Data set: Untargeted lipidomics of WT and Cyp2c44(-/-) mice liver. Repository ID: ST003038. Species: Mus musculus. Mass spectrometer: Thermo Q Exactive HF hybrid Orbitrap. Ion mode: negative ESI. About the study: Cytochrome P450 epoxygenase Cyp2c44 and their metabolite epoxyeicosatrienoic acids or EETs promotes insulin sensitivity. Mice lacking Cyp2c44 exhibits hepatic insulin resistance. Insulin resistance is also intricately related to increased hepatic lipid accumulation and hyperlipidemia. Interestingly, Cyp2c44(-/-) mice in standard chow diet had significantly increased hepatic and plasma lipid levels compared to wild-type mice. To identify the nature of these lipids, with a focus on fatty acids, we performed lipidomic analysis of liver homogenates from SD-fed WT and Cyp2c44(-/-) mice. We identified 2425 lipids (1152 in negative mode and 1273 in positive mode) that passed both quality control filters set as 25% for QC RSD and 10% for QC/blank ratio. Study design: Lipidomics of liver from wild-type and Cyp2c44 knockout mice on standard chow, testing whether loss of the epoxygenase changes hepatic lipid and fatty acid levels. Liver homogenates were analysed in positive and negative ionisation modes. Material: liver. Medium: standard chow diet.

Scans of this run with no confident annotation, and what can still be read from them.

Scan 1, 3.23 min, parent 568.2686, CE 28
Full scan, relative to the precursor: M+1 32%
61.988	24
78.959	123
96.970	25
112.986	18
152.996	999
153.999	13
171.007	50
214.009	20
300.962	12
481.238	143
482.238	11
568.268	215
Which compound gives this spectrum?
A weak lead: LPS 22:6, C28H44NO9P, [M-H]-. (p = 0.55).
Peak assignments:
  78.959 O3P-
  152.996 C3H6O5P-
  171.007 C3H8O6P-
  481.238 C25H38O7P- (loss of C3H5NO2)
  568.268 C28H43NO9P- (precursor)

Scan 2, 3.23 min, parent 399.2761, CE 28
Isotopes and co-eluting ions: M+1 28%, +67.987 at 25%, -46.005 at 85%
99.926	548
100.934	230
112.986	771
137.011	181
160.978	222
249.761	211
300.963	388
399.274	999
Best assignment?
Best ion formula, uncertain: C22H39O6-. Another ion of the same compound would help confirm this. Much of the strong signal is not assigned to this ion.

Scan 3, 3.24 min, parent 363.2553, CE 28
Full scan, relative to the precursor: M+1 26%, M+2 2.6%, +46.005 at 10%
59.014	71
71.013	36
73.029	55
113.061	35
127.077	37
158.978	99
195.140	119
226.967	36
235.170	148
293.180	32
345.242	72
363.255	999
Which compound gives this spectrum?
Likely the lipid FA 22:4;O2 (C22H36O4, [M-H]-). (p = 0.82).
Peak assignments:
  59.014 C2H3O2-
  73.029 C3H5O2-
  113.061 C6H9O2-
  127.077 C7H11O2-
  195.140 C12H19O2-
  235.170 C15H23O2-
  363.255 C22H35O4- (precursor)

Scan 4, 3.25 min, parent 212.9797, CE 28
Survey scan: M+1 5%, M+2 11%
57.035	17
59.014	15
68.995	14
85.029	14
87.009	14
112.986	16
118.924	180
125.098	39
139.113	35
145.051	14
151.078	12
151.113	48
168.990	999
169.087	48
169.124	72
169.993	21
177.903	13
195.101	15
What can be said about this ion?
Likely PFBA, O=C(O)C(F)(F)C(F)(F)C(F)(F)F or a close isomer (C4HF7O2, [M-H]-). Class: Alkyl halides. (p = 0.84).
Peak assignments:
  168.990 C3F7- (loss of CO2)
Structure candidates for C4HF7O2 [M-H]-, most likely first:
  PFBA, O=C(O)C(F)(F)C(F)(F)C(F)(F)F: 0.48
  something else: 0.52

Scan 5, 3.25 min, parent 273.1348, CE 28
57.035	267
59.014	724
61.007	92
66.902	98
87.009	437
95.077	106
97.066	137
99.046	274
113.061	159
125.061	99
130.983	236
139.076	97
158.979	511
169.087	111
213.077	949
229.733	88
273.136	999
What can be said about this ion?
Best ion formula, uncertain: C13H21O6-. (p = 0.51) The spectrum may be mixed.
Peak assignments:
  57.035 C3H5O-
  59.014 C2H3O2-
  87.009 C3H3O3-
  97.066 C6H9O-
  99.046 C5H7O2-
  113.061 C6H9O2-
  125.061 C7H9O2-
  169.087 C9H13O3-
  213.077 C10H13O5- (loss of C3H8O)
  273.136 C13H21O6- (precursor)

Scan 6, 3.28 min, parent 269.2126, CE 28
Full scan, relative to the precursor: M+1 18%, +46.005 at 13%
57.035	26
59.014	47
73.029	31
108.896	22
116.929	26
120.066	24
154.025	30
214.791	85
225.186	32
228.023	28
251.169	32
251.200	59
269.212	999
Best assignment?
Best ion formula, uncertain: C16H29O3-.

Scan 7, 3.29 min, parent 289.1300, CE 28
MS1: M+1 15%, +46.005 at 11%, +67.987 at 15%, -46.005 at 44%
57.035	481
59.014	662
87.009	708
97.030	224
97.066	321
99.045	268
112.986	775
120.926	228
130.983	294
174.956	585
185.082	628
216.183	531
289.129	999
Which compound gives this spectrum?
Best ion formula, uncertain: C13H21O7-. Another ion of the same compound would help confirm this. (p = 0.77).
Peak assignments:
  57.035 C3H5O-
  59.014 C2H3O2-
  87.009 C3H3O3-
  97.030 C5H5O2-
  97.066 C6H9O-
  99.045 C5H7O2-
  185.082 C9H13O4-
  289.129 C13H21O7- (precursor)

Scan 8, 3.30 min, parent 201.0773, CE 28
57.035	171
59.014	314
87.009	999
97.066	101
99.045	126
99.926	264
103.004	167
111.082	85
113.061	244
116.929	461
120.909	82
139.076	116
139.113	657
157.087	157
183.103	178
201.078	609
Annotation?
Best ion formula, uncertain: C9H13O5-. The call may need more than this one scan. (p = 0.71) The spectrum may be mixed.
Peak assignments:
  57.035 C3H5O-
  59.014 C2H3O2-
  87.009 C3H3O3-
  97.066 C6H9O-
  99.045 C5H7O2-
  103.004 C3H3O4- (loss of C6H10O)
  111.082 C7H11O- (loss of C2H2O4)
  113.061 C6H9O2- (loss of C3H4O3)
  139.076 C8H11O2- (loss of CH2O3)
  157.087 C8H13O3- (loss of CO2)
  201.078 C9H13O5- (precursor)
